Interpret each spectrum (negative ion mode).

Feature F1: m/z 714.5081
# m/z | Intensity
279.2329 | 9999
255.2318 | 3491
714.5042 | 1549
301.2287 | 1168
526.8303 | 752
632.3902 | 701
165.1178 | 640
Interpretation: Ion C39H73NO8P-, likely [M-H]- of C39H74NO8P; structure open. Class: Glycerophospholipids. Confidence 0.96. Retention 1054 s. Energy setting: 25.
Peak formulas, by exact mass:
255.2318 C16H31O2-
279.2329 C18H31O2-
714.5042 precursor

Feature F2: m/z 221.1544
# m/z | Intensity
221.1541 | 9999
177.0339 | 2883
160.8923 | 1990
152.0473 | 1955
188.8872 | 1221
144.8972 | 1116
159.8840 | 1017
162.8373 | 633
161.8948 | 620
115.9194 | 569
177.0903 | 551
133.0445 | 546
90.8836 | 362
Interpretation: Ion formula C14H21O2-; adduct and structure open. Possibly formed in the source. The spectrum may be mixed. Retention 1052 s. Energy setting: 25.

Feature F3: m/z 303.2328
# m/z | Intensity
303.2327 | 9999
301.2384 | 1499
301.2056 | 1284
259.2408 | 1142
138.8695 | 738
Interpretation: Ion formula C20H31O2-; adduct and structure open. A better scan would help confirm this. Retention 1057 s. Energy setting: 25.

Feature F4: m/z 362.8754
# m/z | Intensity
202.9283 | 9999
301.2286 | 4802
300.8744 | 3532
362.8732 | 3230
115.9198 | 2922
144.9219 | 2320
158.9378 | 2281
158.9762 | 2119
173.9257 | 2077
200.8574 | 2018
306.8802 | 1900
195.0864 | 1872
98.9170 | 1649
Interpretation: Likely inorganic or metal-containing ion. Confidence 0.80. Retention 1061 s. Energy setting: 25.

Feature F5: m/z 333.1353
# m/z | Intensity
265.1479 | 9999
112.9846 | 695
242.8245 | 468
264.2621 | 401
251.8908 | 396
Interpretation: Tentatively Dodecyl sulfate, CCCCCCCCCCCCOS(=O)(=O)O or a related isomer (C12H26O4S, [M-H+HCOONa]-). This ion alone may not settle the call. Confidence 0.68. Retention 1051 s. Energy setting: 25.
Peak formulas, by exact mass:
112.9846 C2H2NaO4-
265.1479 C12H25O4S-

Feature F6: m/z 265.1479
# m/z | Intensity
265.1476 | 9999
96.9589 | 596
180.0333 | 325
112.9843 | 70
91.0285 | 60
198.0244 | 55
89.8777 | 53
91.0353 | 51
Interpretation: Tentative composition C12H25O4S-. A better scan would help confirm this. Retention 1055 s. Energy setting: 25.

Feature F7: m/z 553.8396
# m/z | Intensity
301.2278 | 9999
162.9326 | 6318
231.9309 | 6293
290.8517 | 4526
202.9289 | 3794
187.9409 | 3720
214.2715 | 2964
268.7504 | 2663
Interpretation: Likely inorganic or metal-containing ion. Confidence 0.80. Retention 1059 s. Energy setting: 25.

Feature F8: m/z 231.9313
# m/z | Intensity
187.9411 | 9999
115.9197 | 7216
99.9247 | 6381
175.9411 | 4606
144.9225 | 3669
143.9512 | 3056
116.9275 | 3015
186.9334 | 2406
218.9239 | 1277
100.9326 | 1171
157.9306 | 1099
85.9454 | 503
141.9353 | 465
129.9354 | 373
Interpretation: Likely inorganic or metal-containing ion. Confidence 0.80. Retention 1053 s. Energy setting: 25.

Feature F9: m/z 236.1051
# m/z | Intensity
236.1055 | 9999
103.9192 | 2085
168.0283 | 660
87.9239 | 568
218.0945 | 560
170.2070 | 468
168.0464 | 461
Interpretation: Likely inorganic or metal-containing ion. A better scan would help confirm this. Confidence 0.78. The spectrum may be mixed. Retention 1052 s. Energy setting: 25.

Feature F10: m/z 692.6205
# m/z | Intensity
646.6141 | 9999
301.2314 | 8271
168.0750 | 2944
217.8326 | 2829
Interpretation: Ion formula C43H82NO5-; adduct and structure open. Much of the strong signal is not assigned to this ion. Retention 1059 s. Energy setting: 25.

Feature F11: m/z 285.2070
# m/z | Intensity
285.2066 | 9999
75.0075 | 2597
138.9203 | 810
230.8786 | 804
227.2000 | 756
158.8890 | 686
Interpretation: Tentative composition C16H29O4-. A better scan would help confirm this. Retention 1058 s. Energy setting: 25.

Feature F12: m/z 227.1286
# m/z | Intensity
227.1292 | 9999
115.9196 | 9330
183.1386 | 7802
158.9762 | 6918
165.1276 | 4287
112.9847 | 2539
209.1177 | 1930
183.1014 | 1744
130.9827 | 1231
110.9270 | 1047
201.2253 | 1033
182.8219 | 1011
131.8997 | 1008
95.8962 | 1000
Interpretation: Ion formula C12H19O4-; adduct and structure open. The spectrum may be mixed. Retention 1057 s. Energy setting: 25.

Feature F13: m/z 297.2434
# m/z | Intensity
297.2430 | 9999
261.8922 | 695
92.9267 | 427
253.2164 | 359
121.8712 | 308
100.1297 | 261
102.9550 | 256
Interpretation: Tentative composition C18H33O3-. A better scan would help confirm this. Retention 1056 s. Energy setting: 25.

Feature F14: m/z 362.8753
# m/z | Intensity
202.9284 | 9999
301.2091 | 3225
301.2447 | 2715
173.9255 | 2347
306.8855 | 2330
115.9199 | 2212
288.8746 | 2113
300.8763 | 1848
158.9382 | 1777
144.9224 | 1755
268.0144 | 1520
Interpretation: Likely inorganic or metal-containing ion. Confidence 0.80. Retention 1054 s. Energy setting: 25.

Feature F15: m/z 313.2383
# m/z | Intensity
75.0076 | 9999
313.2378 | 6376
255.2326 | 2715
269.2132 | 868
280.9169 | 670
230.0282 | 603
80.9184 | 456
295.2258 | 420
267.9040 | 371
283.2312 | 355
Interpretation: Ion C18H33O4-, likely [M-H]- of C18H34O4; structure open. Retention 1050 s. Energy setting: 25.

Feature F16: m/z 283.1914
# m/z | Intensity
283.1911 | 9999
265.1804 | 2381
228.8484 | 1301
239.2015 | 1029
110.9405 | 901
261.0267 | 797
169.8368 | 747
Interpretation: Ion formula C16H27O4-; adduct and structure open. A better scan would help confirm this. The spectrum may be mixed. Retention 1051 s. Energy setting: 25.

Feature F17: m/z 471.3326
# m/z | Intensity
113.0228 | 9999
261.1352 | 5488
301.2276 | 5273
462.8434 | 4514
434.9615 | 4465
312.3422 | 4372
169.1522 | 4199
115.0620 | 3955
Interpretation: Tentative composition C26H47O7-. A better scan would help confirm this. Much of the strong signal is not assigned to this ion. Retention 1056 s. Energy setting: 25.

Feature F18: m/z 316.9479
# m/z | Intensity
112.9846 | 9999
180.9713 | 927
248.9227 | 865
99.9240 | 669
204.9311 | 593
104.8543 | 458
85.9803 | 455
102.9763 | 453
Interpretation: Likely inorganic or metal-containing ion. Confidence 0.65. Retention 1058 s. Energy setting: 25.

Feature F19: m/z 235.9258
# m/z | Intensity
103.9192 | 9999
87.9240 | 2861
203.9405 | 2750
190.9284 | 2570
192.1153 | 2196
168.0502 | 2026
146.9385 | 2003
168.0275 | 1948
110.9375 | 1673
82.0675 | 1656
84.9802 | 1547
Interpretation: Likely inorganic or metal-containing ion. Confidence 0.80. Retention 1058 s. Energy setting: 25.

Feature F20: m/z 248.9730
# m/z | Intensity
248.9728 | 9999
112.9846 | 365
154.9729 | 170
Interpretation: Likely inorganic or metal-containing ion. A better scan would help confirm this. Confidence 0.78. Retention 1057 s. Energy setting: 25.

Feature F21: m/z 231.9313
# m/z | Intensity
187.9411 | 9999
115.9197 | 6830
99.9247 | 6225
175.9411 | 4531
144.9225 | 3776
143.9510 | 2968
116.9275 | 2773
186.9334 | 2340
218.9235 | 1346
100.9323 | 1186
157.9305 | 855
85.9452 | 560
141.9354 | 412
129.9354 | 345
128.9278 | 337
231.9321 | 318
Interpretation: Likely inorganic or metal-containing ion. Confidence 0.80. Retention 1060 s. Energy setting: 25.

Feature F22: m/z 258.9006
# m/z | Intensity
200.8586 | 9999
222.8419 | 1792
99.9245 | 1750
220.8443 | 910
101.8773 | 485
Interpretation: Likely inorganic or metal-containing ion. Confidence 0.80. Retention 1060 s. Energy setting: 25.

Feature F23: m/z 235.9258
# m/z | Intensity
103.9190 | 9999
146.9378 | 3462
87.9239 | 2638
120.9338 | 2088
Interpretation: Likely inorganic or metal-containing ion. Confidence 0.65. The spectrum may be mixed. Retention 1049 s. Energy setting: 25.

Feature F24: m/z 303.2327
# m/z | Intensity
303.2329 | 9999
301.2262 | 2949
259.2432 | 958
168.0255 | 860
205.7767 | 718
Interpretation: Ion formula C20H31O2-; adduct and structure open. A better scan would help confirm this. Retention 1050 s. Energy setting: 25.

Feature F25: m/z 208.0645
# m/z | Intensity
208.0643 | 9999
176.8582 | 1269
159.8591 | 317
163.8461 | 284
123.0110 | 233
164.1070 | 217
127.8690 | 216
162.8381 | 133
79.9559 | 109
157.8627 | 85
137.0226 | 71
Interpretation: Likely inorganic or metal-containing ion. Confidence 0.80. Retention 1056 s. Energy setting: 25.

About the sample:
MS platform: Thermo Q Exactive Plus Orbitrap
Run details: run type: pooled QC; method: negative mode, reversed phase C18; chromatography: Reversed phase; ACQUITY UPLC CSH C18 (100 x 2.1mm,1.7um); material: Liver
Data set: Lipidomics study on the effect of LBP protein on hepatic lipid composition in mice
